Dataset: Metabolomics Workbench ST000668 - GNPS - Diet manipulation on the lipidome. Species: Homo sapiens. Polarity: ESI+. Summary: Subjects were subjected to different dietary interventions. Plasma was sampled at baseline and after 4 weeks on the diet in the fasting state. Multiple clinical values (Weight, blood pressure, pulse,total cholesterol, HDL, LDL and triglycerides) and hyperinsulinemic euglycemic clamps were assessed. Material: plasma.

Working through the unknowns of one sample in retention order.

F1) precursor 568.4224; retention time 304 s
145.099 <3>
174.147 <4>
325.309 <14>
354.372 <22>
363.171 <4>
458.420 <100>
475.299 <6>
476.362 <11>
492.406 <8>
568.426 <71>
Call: Candidate ion formulas, none certain: C32H58NO7+ 0.23. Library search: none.

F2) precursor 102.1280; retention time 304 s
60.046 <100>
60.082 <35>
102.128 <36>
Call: Best ion formula, uncertain: C6H16N+. Some main peaks are unassigned, so the spectrum may be mixed.

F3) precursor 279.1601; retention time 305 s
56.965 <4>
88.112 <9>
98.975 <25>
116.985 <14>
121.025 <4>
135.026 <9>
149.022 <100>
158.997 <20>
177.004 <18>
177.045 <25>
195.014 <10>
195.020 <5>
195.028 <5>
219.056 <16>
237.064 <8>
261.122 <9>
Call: Ion C16H23O4+, likely [M+H]+ of C16H22O4; structure open.

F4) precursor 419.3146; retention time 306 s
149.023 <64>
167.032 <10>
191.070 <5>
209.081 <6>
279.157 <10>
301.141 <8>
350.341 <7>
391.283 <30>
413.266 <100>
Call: The ion is C26H43O4+. Likely class: Benzene and substituted derivatives.
Peaks: 149.023 C8H5O3+ | 167.032 C8H7O4+ | 191.070 C11H11O3+ | 209.081 C11H13O4+ | 279.157 C16H23O4+ (C10H20 lost) | 391.283 C24H39O4+ (C2H4 lost)

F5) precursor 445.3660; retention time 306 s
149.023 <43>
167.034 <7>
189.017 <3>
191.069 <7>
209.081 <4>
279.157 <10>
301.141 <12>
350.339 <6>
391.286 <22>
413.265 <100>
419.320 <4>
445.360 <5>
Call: Best ion formula, uncertain: C29H49O3+. A better scan would help confirm this. Some main peaks are unassigned, so the spectrum may be mixed.

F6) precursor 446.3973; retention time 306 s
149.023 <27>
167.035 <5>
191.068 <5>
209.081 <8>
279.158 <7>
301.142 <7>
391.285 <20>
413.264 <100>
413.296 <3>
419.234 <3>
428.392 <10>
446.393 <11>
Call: Best ion formula, uncertain: C29H52NO2+. A better scan would help confirm this. Some main peaks are unassigned, so the spectrum may be mixed.

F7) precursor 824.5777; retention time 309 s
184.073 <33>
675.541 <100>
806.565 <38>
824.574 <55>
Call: Best ion formula, uncertain: C46H83NO9P+.

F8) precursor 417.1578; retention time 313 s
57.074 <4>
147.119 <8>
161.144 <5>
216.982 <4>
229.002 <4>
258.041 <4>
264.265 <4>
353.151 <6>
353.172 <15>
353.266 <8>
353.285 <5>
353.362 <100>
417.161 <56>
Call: Best ion formula, uncertain: C19H31O6P2+. A better scan would help confirm this. Some main peaks are unassigned, so the spectrum may be mixed.

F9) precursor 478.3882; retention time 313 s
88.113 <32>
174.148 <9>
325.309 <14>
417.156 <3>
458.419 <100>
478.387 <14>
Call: The ion is C29H52NO4+. A better scan would help confirm this. Some main peaks are unassigned, so the spectrum may be mixed.

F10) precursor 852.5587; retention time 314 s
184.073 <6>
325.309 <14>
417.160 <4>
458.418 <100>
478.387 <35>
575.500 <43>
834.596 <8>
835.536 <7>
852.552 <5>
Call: Best ion formula, uncertain: C43H83NO13P+. A better scan would help confirm this.
Peaks: 184.073 C5H15NO4P+ | 325.309 C21H41O2+ | 458.418 C27H56NO4+ | 478.387 C29H52NO4+ | 835.536 C43H80O13P+ (NH3 lost) | 852.552 C43H83NO13P+ precursor

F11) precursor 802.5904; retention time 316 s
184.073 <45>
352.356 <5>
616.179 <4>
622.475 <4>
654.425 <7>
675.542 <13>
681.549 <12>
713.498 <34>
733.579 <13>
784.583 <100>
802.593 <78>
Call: Tentatively the lipid PC 36:2;O (C44H84NO9P, [M+H]+).
Peaks: 184.073 C5H15NO4P+ | 352.356 C23H46NO+ | 733.579 C41H82O8P+ (C3H3NO lost) | 784.583 C44H83NO8P+ (H2O lost) | 802.593 C44H85NO9P+ precursor

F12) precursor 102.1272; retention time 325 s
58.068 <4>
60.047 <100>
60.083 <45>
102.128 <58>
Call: Best ion formula, uncertain: C6H16N+. Some main peaks are unassigned, so the spectrum may be mixed.

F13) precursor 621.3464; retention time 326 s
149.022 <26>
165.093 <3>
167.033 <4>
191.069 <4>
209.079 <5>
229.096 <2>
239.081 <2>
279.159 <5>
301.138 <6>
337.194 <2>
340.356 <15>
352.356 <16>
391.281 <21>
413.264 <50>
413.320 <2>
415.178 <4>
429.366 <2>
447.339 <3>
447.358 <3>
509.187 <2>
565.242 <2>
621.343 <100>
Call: Likely siloxane background ion. A better scan would help confirm this.

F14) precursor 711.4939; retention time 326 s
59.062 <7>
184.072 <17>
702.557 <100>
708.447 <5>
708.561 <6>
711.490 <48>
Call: Best ion formula, uncertain: C40H72O8P+. This ion alone may not settle the call. Some main peaks are unassigned, so the spectrum may be mixed.

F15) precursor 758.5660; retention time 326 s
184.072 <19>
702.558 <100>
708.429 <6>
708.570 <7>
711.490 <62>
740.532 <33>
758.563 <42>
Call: Best ion formula, uncertain: C42H81NO8P+.
Peaks: 184.072 C5H15NO4P+ | 758.563 C42H81NO8P+ precursor

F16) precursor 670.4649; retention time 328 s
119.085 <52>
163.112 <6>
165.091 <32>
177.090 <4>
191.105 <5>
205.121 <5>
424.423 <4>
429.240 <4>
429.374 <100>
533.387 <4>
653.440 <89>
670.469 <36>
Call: Ion C40H64NO7+, likely [M+NH4]+ of C40H60O7; structure open. A better scan would help confirm this.
Ranked candidates for C40H60O7 [M+NH4]+: CCCCCCCCCCCCCCCCCC(=O)OCC(O)C1OC(c2ccc(C)cc2)OC2COC(c3ccc(C)cc3)OC21, p=0.27 | something else, p=0.73
Peaks: 119.085 C9H11+ | 163.112 C11H15O+ | 165.091 C10H13O2+ | 177.090 C11H13O2+ | 191.105 C12H15O2+ | 205.121 C13H17O2+ | 429.374 C29H49O2+ | 653.440 C40H61O7+ (NH3 lost) | 670.469 C40H64NO7+ precursor

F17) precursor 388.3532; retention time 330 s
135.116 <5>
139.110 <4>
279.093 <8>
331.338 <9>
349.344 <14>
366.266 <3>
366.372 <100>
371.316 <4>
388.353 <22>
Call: Best ion formula, uncertain: C24H47NNaO+. This ion alone may not settle the call. Some main peaks are unassigned, so the spectrum may be mixed.

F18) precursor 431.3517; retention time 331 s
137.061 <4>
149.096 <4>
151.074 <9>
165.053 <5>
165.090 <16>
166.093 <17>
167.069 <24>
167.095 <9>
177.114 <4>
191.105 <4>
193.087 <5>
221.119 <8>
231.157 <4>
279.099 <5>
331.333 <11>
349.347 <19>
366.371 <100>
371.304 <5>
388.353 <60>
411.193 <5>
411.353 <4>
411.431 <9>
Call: Best ion formula, uncertain: C28H47O3+. A better scan would help confirm this.

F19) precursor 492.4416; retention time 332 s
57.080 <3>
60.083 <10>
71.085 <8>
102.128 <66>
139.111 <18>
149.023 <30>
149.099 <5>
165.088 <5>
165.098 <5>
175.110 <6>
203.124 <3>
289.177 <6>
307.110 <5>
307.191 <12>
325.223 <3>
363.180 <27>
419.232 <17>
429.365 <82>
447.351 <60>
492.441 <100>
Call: Low-mass fragments fit 102.128 C6H16N+, 71.085 C5H11+. Formula: undetermined. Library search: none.

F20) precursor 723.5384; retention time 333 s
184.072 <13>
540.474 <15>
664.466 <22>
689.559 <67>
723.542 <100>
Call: Best ion formula, uncertain: C39H77N2NaO6P+.

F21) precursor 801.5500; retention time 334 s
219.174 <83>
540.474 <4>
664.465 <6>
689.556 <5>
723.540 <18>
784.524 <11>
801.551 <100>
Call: Best ion formula, uncertain: C48H73N4O6+.
Ranked candidates for C48H69N3O6 [M+NH4]+: Irganox 3114, CC(C)(C)c1cc(Cn2c(=O)n(Cc3cc(C(C)(C)C)c(O)c(C(C)(C)C)c3)c(=O)n(Cc3cc(C(C)(C)C)c(O)c(C(C)(C)C)c3)c2=O)cc(C(C)(C)C)c1O, p=0.30 | something else, p=0.70
Peaks: 219.174 C15H23O+ | 784.524 C48H70N3O6+ (NH3 lost) | 801.551 C48H73N4O6+ precursor

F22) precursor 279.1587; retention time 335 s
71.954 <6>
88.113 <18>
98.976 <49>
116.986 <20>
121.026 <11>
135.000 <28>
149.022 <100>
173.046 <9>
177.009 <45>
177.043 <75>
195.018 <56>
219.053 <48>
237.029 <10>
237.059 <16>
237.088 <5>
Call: Ion C16H23O4+, likely [M+H]+ of C16H22O4; structure open. Some main peaks are unassigned, so the spectrum may be mixed.
